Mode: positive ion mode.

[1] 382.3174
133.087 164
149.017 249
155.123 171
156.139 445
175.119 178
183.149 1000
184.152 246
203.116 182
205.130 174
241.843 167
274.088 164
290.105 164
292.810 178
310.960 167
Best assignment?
Best ion formula, uncertain: C20H40N5O2+. Another ion of the same compound would help confirm this. Some main peaks are unassigned, so the spectrum may be mixed. Observed at 246 s.

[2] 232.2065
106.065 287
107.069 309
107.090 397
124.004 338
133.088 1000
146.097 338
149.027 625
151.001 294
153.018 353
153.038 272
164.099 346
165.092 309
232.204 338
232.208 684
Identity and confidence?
Best ion formula, uncertain: C16H26N+. Some main peaks are unassigned, so the spectrum may be mixed. Observed at 330 s.

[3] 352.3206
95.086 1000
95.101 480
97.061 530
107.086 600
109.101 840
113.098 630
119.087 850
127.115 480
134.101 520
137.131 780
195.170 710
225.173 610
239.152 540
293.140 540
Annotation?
Best ion formula, uncertain: C22H42NO2+. Some main peaks are unassigned, so the spectrum may be mixed. Observed at 457 s.

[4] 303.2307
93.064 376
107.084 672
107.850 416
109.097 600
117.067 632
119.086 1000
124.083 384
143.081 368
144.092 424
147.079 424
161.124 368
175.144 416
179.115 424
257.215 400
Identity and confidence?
Composition C20H31O2+; not identified further. Some main peaks are unassigned, so the spectrum may be mixed. Observed at 465 s.

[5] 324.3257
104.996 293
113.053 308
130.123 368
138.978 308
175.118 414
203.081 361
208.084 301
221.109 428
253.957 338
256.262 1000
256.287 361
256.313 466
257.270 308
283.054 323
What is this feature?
Best ion formula, uncertain: C21H42NO+. Some main peaks are unassigned, so the spectrum may be mixed. Observed at 541 s.

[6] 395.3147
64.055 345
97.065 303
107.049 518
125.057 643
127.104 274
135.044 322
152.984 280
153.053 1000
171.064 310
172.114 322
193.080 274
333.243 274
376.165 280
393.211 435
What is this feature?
Best ion formula, uncertain: C24H43O4+. Some main peaks are unassigned, so the spectrum may be mixed. Observed at 547 s.

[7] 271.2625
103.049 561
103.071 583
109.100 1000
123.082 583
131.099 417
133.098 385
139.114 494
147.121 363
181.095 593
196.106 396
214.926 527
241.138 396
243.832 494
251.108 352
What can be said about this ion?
Best ion formula, uncertain: C17H35O2+. Some main peaks are unassigned, so the spectrum may be mixed. Observed at 565 s.

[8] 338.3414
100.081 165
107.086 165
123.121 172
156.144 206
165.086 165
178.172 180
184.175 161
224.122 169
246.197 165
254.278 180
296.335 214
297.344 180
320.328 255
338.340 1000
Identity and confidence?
Best ion formula, uncertain: C22H44NO+. Some main peaks are unassigned, so the spectrum may be mixed. Observed at 589 s.

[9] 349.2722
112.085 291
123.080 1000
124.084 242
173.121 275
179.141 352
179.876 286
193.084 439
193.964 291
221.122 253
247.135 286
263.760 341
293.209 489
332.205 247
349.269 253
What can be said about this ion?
Best ion formula, uncertain: C22H37O3+. A better scan would help confirm this. Some main peaks are unassigned, so the spectrum may be mixed. Observed at 702 s.

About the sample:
Organisms in the study include: Acropora, Porites
Acquired on: maXis
Study design: Coral holobionts on remote reef islands were sampled along transects across the interface with competing algae or other corals. Samples A to E run from coral, through the interaction zone, into the competitor. The study tests how self versus non-self interactions change the coral metabolome.
Preparation in this study: Tissue discs extracted in 70% methanol/30% water; Bruker maXis qTOF, water-acetonitrile gradient with 0.1% formic acid, 0.5 ml/min, positive mode data-dependent MS/MS.
Transect sample: E
Extract: 70% methanol
Setting: Millennium island
Material: coral or algae tissue disc
Method: maXis qTOF positive mode
Dataset: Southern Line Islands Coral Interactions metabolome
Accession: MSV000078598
